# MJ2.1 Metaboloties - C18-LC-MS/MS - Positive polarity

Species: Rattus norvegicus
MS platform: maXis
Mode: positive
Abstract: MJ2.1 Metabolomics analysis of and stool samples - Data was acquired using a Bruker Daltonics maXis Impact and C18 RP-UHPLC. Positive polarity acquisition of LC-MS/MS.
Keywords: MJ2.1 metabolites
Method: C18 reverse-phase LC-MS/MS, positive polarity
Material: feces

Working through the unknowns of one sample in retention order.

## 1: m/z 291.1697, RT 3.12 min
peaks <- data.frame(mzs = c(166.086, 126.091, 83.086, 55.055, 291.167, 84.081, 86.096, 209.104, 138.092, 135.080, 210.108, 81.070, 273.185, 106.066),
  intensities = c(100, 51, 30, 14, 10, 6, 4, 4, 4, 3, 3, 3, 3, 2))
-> Ion C16H23N2O3+, likely [M+H]+ of C16H22N2O3; structure open. A better scan would help confirm this. (p = 0.70).
Annotated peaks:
- 55.055 C4H7+
- 83.086 C6H11+
- 84.081 C5H10N+
- 86.096 C5H12N+
- 126.091 C7H12NO+
- 166.086 C9H12NO2+
- 291.167 precursor

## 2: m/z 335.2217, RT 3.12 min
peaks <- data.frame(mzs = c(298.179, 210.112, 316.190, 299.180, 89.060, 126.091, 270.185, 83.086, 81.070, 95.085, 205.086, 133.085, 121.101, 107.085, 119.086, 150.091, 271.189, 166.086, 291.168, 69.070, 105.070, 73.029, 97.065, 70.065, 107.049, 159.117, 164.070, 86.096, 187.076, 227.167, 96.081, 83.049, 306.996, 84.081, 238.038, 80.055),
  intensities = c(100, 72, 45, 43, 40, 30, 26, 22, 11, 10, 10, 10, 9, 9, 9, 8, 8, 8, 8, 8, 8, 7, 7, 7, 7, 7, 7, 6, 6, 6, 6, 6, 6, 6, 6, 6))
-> Tentative composition C20H31O4+. Some main peaks are unassigned, so the spectrum may be mixed.

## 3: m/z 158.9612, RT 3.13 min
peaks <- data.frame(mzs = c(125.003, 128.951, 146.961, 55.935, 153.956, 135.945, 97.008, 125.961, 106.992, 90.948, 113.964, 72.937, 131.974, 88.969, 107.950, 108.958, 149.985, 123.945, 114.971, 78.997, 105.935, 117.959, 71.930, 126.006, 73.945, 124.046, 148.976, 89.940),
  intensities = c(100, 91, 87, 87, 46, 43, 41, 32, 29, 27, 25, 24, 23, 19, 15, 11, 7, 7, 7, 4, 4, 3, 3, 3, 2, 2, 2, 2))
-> Reads as inorganic or metal-containing ion. (p = 0.80)

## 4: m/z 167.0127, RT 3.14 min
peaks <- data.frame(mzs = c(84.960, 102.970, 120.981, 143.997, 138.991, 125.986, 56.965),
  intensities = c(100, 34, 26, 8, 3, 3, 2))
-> Reads as inorganic or metal-containing ion. (p = 0.80)

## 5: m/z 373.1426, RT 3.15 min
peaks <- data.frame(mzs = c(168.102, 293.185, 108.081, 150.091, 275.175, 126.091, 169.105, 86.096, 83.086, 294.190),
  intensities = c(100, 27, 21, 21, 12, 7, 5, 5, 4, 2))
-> Formula candidates: C16H25N2O6S+ (92% of fragment height). If right, neutral C16H24N2O6S, [M+H]+. Assuming C16H25N2O6S+: fragments: 293.185 C16H25N2O3+, 275.175 C16H23N2O2+, 168.102 C9H14NO2+, 150.091 C9H12NO+, 126.091 C7H12NO+, 108.081 C7H10N+, 86.096 C5H12N+, 83.086 C6H11+. Mass differences fit SO3 to 293.185.

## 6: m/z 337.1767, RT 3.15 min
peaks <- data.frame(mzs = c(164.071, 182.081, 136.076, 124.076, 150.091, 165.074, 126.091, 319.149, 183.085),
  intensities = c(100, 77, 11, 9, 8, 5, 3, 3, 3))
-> Tentative composition C17H25N2O5+. A better scan would help confirm this. (p = 0.68).
Annotated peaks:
- 124.076 C7H10NO+
- 136.076 C8H10NO+
- 150.091 C9H12NO+
- 164.071 C9H10NO2+
- 182.081 C9H12NO3+

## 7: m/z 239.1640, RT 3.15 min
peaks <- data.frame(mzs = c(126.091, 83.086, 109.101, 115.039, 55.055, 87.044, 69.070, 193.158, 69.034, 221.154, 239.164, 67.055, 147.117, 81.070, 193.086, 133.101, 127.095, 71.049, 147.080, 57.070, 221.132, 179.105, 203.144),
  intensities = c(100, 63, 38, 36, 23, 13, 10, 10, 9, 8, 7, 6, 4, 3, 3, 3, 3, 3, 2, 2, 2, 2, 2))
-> Composition C14H23O3+; not identified further. (p = 0.98).
Annotated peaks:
- 55.055 C4H7+
- 67.055 C5H7+
- 69.034 C4H5O+
- 69.070 C5H9+
- 83.086 C6H11+
- 87.044 C4H7O2+
- 109.101 C8H13+
- 115.039 C5H7O3+
- 193.158 C13H21O+
- 221.154 C14H21O2+
- 239.164 precursor

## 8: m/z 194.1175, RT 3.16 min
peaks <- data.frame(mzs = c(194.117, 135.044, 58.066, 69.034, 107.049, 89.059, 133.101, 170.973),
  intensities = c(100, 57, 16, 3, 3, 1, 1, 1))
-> [M]+ of C11H16NO2; best candidate, uncertain: (4-carboxyphenyl)methyl-trimethylazanium, C[N+](C)(C)Cc1ccc(C(=O)O)cc1. (p = 0.57).
Structure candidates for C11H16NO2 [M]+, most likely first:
- (4-carboxyphenyl)methyl-trimethylazanium, C[N+](C)(C)Cc1ccc(C(=O)O)cc1, p=57%
- (3-carboxyphenyl)methyl-trimethylazanium, C[N+](C)(C)Cc1cccc(C(=O)O)c1, p=6%
- other, p=37%
Annotated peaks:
- 58.066 C3H8N+
- 69.034 C4H5O+
- 107.049 C7H7O+
- 135.044 C8H7O2+
- 194.117 precursor

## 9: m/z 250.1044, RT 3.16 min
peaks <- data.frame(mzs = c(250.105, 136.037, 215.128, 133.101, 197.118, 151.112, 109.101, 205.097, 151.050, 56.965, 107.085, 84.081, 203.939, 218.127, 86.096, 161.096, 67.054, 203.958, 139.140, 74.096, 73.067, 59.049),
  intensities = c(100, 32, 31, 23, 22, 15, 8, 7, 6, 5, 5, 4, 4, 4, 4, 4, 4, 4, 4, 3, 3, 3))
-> Tentative composition C11H17NNaO4+. A better scan would help confirm this. (p = 0.72).
Annotated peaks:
- 59.049 C3H7O+
- 67.054 C5H7+
- 74.096 C4H12N+
- 84.081 C5H10N+
- 86.096 C5H12N+
- 107.085 C8H11+
- 109.101 C8H13+
- 133.101 C10H13+
- 136.037 C5H7NNaO2+
- 151.112 C10H15O+
- 161.096 C11H13O+
- 197.118 C11H17O3+
- 250.105 precursor

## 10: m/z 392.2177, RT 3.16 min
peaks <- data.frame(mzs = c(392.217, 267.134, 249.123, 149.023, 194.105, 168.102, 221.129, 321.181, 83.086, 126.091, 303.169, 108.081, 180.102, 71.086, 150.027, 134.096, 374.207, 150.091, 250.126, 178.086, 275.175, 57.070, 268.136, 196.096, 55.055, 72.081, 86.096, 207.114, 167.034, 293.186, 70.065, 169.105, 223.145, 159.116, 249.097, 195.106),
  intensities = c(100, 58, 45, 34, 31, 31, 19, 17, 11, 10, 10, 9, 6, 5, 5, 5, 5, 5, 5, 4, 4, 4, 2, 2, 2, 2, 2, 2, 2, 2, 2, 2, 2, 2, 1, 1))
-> Tentative composition C20H30N3O5+. (p = 0.54).
Annotated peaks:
- 57.070 C4H9+
- 71.086 C5H11+
- 83.086 C6H11+
- 108.081 C7H10N+
- 126.091 C7H12NO+
- 134.096 C9H12N+
- 149.023 C8H5O3+
- 150.091 C9H12NO+
- 168.102 C9H14NO2+
- 178.086 C10H12NO2+
- 180.102 C10H14NO2+
- 194.105 C10H14N2O2+•
- 221.129 C12H17N2O2+
- 249.123 C13H17N2O3+
- 267.134 C13H19N2O4+
- 275.175 C16H23N2O2+
- 303.169 C17H23N2O3+
- 321.181 C17H25N2O4+
- 374.207 C20H28N3O4+
- 392.217 precursor

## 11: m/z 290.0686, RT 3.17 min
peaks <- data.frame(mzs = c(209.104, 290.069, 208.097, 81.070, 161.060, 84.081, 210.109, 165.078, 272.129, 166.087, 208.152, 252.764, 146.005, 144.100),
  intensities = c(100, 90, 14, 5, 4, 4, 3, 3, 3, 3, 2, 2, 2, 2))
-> Formula candidates: C11H16NO6S+ (69% of fragment height). If right, neutral C11H15NO6S, [M+H]+. Assuming C11H16NO6S+: assigned ions: 208.097 C11H14NO3+, 81.070 C6H9+.

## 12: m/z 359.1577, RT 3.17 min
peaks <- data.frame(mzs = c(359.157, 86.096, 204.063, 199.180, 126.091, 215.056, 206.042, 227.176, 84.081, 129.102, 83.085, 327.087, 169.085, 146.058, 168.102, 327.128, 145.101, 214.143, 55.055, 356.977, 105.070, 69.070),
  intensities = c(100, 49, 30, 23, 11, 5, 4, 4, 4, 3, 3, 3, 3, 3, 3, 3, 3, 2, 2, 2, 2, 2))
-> Tentative composition C17H24N2NaO5+. (p = 0.66).
Annotated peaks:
- 55.055 C4H7+
- 69.070 C5H9+
- 83.085 C6H11+
- 84.081 C5H10N+
- 86.096 C5H12N+
- 105.070 C8H9+
- 126.091 C7H12NO+
- 129.102 C6H13N2O+
- 145.101 C11H13+
- 146.058 C7H9NNaO+
- 168.102 C9H14NO2+
- 169.085 C9H13O3+
- 204.063 C9H11NNaO3+
- 206.042 C8H9NNaO4+
- 214.143 C11H20NO3+
- 359.157 precursor

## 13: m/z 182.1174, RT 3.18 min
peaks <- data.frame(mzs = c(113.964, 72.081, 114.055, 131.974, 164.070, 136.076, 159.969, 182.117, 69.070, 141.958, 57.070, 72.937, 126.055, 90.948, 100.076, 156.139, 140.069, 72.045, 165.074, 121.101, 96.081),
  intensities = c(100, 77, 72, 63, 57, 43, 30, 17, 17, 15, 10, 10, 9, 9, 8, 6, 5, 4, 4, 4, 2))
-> Composition C10H16NO2+; not identified further. Possibly formed in the source. Some main peaks are unassigned, so the spectrum may be mixed.

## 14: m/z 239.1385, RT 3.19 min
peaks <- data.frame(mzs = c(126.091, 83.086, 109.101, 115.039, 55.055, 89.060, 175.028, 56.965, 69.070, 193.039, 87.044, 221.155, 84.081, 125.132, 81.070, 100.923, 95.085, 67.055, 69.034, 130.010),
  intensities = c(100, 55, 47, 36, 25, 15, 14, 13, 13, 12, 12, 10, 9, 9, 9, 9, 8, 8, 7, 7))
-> Tentative composition C12H19N2O3+. (p = 0.82).
Annotated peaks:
- 55.055 C4H7+
- 67.055 C5H7+
- 69.034 C4H5O+
- 69.070 C5H9+
- 81.070 C6H9+
- 83.086 C6H11+
- 84.081 C5H10N+
- 87.044 C4H7O2+
- 95.085 C7H11+
- 109.101 C8H13+
- 115.039 C5H7O3+
- 125.132 C9H17+
- 126.091 C7H12NO+

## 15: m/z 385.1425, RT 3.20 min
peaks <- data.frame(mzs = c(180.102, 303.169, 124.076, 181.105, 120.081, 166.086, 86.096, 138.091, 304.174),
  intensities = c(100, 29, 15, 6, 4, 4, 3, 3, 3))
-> Formula candidates: C17H25N2O6S+ (88% of fragment height). If right, neutral C17H24N2O6S, [M+H]+. Assuming C17H25N2O6S+: fragment formulas: 303.169 C17H23N2O3+, 180.102 C10H14NO2+, 166.086 C9H12NO2+, 124.076 C7H10NO+, 120.081 C8H10N+.

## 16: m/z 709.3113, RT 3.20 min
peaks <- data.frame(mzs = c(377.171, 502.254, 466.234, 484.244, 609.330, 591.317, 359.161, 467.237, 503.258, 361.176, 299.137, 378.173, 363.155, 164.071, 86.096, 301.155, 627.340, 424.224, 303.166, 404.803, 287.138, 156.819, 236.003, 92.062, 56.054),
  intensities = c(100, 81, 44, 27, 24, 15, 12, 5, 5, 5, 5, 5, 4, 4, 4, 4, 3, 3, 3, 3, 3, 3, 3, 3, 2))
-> Formula candidates: C41H45N2O9+ (92% of fragment height).
